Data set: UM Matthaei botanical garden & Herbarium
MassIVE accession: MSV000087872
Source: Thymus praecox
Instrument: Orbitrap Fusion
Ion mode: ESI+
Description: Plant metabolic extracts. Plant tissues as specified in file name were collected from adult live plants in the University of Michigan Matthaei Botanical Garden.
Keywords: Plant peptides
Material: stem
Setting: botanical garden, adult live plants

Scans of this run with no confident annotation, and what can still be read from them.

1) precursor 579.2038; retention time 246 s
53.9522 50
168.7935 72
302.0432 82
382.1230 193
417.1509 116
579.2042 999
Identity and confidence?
Ion formula probably C28H35O13+. A better scan would help confirm this.

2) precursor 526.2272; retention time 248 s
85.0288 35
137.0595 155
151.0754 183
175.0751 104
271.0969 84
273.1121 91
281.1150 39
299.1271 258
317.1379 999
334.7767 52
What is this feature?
[M+NH4]+ of C25H32O11; a weak lead is 4,7'-Epoxy-3'-methoxy-4',5,9,9'-lignanetetrol 9'-glucoside, COc1cc(C2Oc3c(O)cc(CCCO)cc3C2COC2OC(CO)C(O)C(O)C2O)ccc1O or something close to it. Likely class: 2-arylbenzofuran flavonoids. Estimated probability 0.52.
Assigned peaks: 137.0595: C8H9O2+ | 151.0754: C9H11O2+ | 175.0751: C11H11O2+ | 271.0969: C16H15O4+ | 273.1121: C16H17O4+ | 299.1271: C18H19O4+ | 317.1379: C18H21O5+
Structure candidates for C25H32O11 [M+NH4]+, most likely first: 4,7'-Epoxy-3'-methoxy-4',5,9,9'-lignanetetrol 9'-glucoside, COc1cc(C2Oc3c(O)cc(CCCO)cc3C2COC2OC(CO)C(O)C(O)C2O)ccc1O (28%) | Massonianoside D, COc1cc(C2Oc3c(O)cc(CCCO)cc3C2CO)ccc1OC1OC(CO)C(O)C(O)C1O (4%) | none of these (68%)

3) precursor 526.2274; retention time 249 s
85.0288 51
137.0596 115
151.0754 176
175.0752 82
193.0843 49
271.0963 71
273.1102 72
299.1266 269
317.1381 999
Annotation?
[M+NH4]+ of C25H32O11; a weak lead is 4,7'-Epoxy-3'-methoxy-4',5,9,9'-lignanetetrol 9'-glucoside, COc1cc(C2Oc3c(O)cc(CCCO)cc3C2COC2OC(CO)C(O)C(O)C2O)ccc1O or something close to it. Likely class: 2-arylbenzofuran flavonoids. Estimated probability 0.52.
Assigned peaks: 85.0288: C4H5O2+ | 137.0596: C8H9O2+ | 151.0754: C9H11O2+ | 175.0752: C11H11O2+ | 271.0963: C16H15O4+ | 299.1266: C18H19O4+ | 317.1381: C18H21O5+
Structure candidates for C25H32O11 [M+NH4]+, most likely first: 4,7'-Epoxy-3'-methoxy-4',5,9,9'-lignanetetrol 9'-glucoside, COc1cc(C2Oc3c(O)cc(CCCO)cc3C2COC2OC(CO)C(O)C(O)C2O)ccc1O (28%) | Massonianoside D, COc1cc(C2Oc3c(O)cc(CCCO)cc3C2CO)ccc1OC1OC(CO)C(O)C(O)C1O (4%) | none of these (68%)

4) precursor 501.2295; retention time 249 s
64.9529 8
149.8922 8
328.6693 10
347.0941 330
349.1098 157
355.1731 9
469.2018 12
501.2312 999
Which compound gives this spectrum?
Ion formula probably C22H38NaO11+. Estimated probability 0.52.
Assigned peaks: 347.0941: C12H20NaO10+ | 349.1098: C12H22NaO10+ | 501.2312: precursor

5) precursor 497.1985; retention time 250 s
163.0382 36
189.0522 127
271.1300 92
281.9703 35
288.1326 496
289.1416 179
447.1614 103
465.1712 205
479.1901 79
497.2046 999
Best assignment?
Neutral losses: CH4O to 465.1712. Ranked ion formulas (unconfirmed): C22H34NaO11+ (87% of fragment height). The first would be C22H34O11 as [M+Na]+. Assuming C22H34NaO11+: fragment formulas: 479.1901 C22H32NaO10+, 465.1712 C21H30NaO10+, 271.1300 C15H20NaO3+, 189.0522 C9H10NaO3+, 163.0382 C9H7O3+. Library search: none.

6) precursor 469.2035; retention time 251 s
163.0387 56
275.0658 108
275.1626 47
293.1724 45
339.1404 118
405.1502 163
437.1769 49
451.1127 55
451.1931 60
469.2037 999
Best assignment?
Ion C21H34NaO10+, likely [M+Na]+ of C21H34O10; structure open. A better scan would help confirm this. Estimated probability 0.81.
Assigned peaks: 163.0387: C9H7O3+ | 293.1724: C15H26NaO4+ | 339.1404: C15H24NaO7+ | 437.1769: C20H30NaO9+ (CH4O lost) | 451.1931: C21H32NaO9+ (H2O lost) | 469.2037: precursor

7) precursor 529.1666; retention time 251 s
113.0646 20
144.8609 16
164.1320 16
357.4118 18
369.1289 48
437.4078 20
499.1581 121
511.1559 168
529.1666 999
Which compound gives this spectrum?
Ion formula probably C25H30NaO11+. Estimated probability 0.83.
Assigned peaks: 369.1289: C19H22NaO6+ | 499.1581: C24H28NaO10+ (CH2O lost) | 511.1559: C25H28NaO10+ (H2O lost) | 529.1666: precursor

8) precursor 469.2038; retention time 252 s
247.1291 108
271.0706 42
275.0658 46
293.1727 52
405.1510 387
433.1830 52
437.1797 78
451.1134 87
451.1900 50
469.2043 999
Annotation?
Ion formula probably C21H34NaO10+. Estimated probability 0.61.
Assigned peaks: 247.1291: C13H20NaO3+ | 293.1727: C15H26NaO4+ | 437.1797: C20H30NaO9+ (CH4O lost) | 469.2043: precursor
